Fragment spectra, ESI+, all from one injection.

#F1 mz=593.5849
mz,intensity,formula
593.587,999,C39H77O3+ precursor
569.758,13,
565.616,23,
353.342,30,C23H45O2+
337.347,18,C23H45O+
327.339,26,
325.313,18,
319.335,21,C23H43+
313.310,13,C20H41O2+
310.311,69,
309.327,19,
297.279,209,C19H37O2+
295.299,22,C20H39O+
285.278,15,C18H37O2+
267.268,30,C18H35O+
257.247,100,C16H33O2+
240.239,14,
239.237,308,C16H31O+
225.261,13,
221.227,39,C16H29+
183.211,25,C13H27+
169.195,37,C12H25+
165.164,31,C12H21+
155.179,45,C11H23+
151.149,49,C11H19+
141.164,58,C10H21+
137.133,94,C10H17+
127.148,84,C9H19+
125.133,42,C9H17+
123.117,153,C9H15+
113.132,105,C8H17+
111.117,115,C8H15+
109.101,260,C8H13+
99.117,140,C7H15+
97.101,204,C7H13+
95.085,325,C7H11+
Interpretation: Ion formula probably C39H77O3+. A better scan would help confirm this. Estimated probability 0.65. RT 66.8 min.

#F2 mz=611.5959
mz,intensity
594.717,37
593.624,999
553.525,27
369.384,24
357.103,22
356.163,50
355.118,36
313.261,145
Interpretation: Composition C39H79O4+; not identified further. A better scan would help confirm this. Some main peaks are unassigned, so the spectrum may be mixed. RT 66.8 min.

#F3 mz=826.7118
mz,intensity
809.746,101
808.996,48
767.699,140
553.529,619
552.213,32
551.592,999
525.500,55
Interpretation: Composition C49H96NO8+; not identified further. A better scan would help confirm this. RT 66.9 min.

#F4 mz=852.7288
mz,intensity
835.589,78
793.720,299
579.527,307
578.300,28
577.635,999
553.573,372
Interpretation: Ion formula probably C51H98NO8+. A better scan would help confirm this. RT 66.9 min.

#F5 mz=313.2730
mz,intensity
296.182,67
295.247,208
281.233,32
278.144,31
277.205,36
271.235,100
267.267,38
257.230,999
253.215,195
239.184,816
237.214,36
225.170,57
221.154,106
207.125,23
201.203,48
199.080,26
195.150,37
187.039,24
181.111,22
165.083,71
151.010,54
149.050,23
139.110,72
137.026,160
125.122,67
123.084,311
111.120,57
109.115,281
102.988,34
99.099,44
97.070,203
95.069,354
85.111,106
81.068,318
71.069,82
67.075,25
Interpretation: Ion formula probably C19H37O3+. Some main peaks are unassigned, so the spectrum may be mixed. RT 67.0 min.

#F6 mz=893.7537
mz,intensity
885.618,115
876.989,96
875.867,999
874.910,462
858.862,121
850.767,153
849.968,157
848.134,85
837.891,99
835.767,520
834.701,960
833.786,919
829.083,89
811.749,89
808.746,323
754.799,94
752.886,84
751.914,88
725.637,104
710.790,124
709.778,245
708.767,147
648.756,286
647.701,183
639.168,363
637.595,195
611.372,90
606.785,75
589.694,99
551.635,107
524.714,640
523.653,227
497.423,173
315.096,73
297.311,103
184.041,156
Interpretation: Ion formula probably C53H101N2O8+. This ion alone may not settle the call. RT 67.0 min.

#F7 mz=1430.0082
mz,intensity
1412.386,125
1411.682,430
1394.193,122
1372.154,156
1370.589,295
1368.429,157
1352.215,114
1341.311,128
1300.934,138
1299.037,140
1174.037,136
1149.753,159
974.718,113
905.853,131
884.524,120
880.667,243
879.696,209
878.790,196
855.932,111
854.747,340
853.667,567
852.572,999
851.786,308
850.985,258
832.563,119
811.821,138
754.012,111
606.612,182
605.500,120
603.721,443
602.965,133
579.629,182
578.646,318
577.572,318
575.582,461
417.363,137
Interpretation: Ion formula probably C79H147O17P2+. This ion alone may not settle the call. Some main peaks are unassigned, so the spectrum may be mixed. RT 67.0 min.

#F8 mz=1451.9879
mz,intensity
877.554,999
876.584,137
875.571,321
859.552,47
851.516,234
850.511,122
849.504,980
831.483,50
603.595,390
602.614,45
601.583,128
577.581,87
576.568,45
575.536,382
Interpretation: Ion formula probably C79H146NaO17P2+. A better scan would help confirm this. Some main peaks are unassigned, so the spectrum may be mixed. RT 67.0 min.

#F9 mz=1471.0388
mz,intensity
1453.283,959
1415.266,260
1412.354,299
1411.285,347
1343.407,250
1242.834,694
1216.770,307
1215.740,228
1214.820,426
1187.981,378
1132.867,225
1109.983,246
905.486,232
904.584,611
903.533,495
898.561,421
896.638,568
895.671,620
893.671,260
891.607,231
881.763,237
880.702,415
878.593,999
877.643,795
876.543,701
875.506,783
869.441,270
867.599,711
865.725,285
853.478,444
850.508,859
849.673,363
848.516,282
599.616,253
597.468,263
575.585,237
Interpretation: Ion formula probably C81H150NO17P2+. A better scan would help confirm this. Some main peaks are unassigned, so the spectrum may be mixed. RT 67.1 min.

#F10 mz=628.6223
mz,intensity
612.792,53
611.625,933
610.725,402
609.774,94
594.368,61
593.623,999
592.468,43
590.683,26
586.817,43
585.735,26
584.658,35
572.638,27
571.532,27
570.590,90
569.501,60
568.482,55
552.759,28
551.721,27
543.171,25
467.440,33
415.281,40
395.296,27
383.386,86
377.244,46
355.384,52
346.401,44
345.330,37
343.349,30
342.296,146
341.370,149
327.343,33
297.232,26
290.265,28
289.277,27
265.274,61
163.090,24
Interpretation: Ion formula probably C39H82NO4+. A better scan would help confirm this. RT 67.2 min.

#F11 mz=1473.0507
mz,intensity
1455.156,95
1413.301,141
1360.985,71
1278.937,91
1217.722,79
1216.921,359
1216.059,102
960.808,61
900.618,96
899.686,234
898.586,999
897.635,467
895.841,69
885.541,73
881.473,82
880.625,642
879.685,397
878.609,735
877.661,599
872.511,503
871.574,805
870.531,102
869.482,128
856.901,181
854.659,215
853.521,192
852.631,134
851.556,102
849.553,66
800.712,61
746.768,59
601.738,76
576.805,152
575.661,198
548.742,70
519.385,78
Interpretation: Ion formula probably C81H152NO17P2+. Some main peaks are unassigned, so the spectrum may be mixed. RT 67.2 min.

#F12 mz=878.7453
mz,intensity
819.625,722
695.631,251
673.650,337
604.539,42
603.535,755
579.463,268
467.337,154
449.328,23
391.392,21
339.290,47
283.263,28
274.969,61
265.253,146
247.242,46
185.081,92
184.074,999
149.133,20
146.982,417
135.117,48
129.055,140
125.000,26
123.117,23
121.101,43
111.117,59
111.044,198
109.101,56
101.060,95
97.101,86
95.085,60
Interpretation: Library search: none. Formula: undetermined. Low-mass fragments fit 111.117 C8H15+, 109.101 C8H13+, 97.101 C7H13+, 95.085 C7H11+. RT 67.2 min.

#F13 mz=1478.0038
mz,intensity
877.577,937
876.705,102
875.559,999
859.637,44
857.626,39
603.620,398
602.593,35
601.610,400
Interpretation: Ion formula probably C81H148NaO17P2+. A better scan would help confirm this. Some main peaks are unassigned, so the spectrum may be mixed. RT 67.2 min.

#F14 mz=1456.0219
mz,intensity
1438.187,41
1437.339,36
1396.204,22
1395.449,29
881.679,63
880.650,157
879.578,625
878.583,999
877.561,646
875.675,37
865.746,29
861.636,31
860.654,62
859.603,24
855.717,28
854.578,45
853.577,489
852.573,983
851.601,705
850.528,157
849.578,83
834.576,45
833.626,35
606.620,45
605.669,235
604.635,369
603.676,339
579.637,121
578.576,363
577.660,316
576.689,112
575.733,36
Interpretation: Ion formula probably C81H149O17P2+. This ion alone may not settle the call. Some main peaks are unassigned, so the spectrum may be mixed. RT 67.2 min.

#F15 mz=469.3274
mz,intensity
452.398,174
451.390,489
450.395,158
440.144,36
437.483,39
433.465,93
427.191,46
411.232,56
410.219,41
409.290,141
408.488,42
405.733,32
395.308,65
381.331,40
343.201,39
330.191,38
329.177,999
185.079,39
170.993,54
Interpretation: Ion formula probably C28H46NaO4+. A better scan would help confirm this. RT 67.3 min.

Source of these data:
Sample origin: Homo sapiens
Acquired on: LTQ Orbitrap Velos
Sample metadata: method: lipidomics, positive mode; treatment: mock infection; material: Calu-3 2B4 cells; time: 0 hours
Study: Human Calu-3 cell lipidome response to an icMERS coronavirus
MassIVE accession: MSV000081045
